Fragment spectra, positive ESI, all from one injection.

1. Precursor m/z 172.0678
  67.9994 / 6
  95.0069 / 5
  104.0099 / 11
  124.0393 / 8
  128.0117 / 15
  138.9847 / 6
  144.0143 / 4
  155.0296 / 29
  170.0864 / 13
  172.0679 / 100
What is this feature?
Formula: undetermined. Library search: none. RT = 0.8 min

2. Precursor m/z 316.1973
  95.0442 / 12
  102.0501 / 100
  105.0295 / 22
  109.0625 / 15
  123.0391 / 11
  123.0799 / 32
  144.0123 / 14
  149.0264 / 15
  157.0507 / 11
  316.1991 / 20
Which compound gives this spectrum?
Formula: undetermined. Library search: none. RT = 0.8 min

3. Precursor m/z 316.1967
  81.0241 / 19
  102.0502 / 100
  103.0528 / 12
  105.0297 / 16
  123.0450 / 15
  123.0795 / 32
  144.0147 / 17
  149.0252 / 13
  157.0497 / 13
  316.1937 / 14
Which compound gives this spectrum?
Formula: undetermined. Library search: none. RT = 0.8 min

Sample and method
Organism or sample type: Pseudo-nitzschia multistriata
Instrument: impact HD
Study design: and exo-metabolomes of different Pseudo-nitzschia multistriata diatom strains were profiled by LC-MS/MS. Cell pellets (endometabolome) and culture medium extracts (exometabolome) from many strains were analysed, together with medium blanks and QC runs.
Sample metadata: extract: methanol; C18 solid phase extraction; material: culture supernatant (exometabolome)
Dataset: Pseudo-nitzschia multistriata
Accession: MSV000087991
